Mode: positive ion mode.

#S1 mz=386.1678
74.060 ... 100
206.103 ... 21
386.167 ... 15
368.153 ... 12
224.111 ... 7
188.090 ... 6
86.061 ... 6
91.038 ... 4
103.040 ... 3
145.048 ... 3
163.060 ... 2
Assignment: Best ion formula, uncertain: C14H28NO11+. A better scan would help confirm this. It comes off at 1282 s.
Candidates for C14H27NO11 [M+H]+, with the chance of each: 0.11 beta-Glcp-(1->4)-GlcpOCH2CH2NH2, NCCOC1OC(CO)C(OC2OC(CO)C(O)C(O)C2O)C(O)C1O | 0.08 NCCOC1OC(COC2OC(CO)C(O)C(O)C2O)C(O)C(O)C1O | 0.08 NCCOC1OC(CO)C(O)C(OC2OC(CO)C(O)C(O)C2O)C1O | 0.03 NCCOC1C(OCC2OC(O)C(O)C(O)C2O)OC(CO)C(O)C1O | 0.03 CC(N)C1(O)OC(COC2OC(CO)C(O)C(O)C2O)C(O)C(O)C1O | 0.67 not listed
Peak assignments: 74.060 C3H8NO+ | 206.103 C8H16NO5+ | 386.167 C14H28NO11+ precursor

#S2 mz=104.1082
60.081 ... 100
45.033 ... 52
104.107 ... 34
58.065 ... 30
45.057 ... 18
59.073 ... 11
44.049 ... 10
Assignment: Precursor loses C2H6O to 58.065, C3H9N to 45.033. Fragments with one fitting formula: 60.081 C3H10N+, 58.065 C3H8N+, 45.033 C2H5O+, 44.049 C2H6N+. No formula scored well. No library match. It comes off at 1381 s.

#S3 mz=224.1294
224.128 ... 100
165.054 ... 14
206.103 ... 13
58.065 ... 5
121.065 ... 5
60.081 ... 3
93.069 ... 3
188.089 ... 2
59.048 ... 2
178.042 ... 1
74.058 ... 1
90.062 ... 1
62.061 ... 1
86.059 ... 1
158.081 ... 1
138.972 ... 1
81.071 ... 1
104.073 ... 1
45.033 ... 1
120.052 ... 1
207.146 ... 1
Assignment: Ion formula C12H18NO3+; adduct and structure open. A better scan would help confirm this. It comes off at 1470 s.
Candidates for C12H18NO3 [M]+, with the chance of each: 0.09 tyrosine betaine, C[N+](C)(C)C(Cc1ccc(O)cc1)C(=O)O | 0.04 C[N+](C)(C)CC(OC(=O)O)c1ccccc1 (in silico) | 0.87 not listed
Peak assignments: 45.033 C2H5O+ | 58.065 C3H8N+ | 59.048 C3H7O+ | 60.081 C3H10N+ | 81.071 C6H9+ | 86.059 C4H8NO+ | 121.065 C8H9O+ | 158.081 C7H12NO3+ (C5H6 lost) | 165.054 C9H9O3+ (C3H9N lost) | 224.128 C12H18NO3+ precursor

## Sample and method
Sample origin: Mus musculus
Mass spectrometer: Agilent 6545 series quadrupole
Time: day 7
Material: feces
Strain: C57BL/6
Mouse group: C
Title: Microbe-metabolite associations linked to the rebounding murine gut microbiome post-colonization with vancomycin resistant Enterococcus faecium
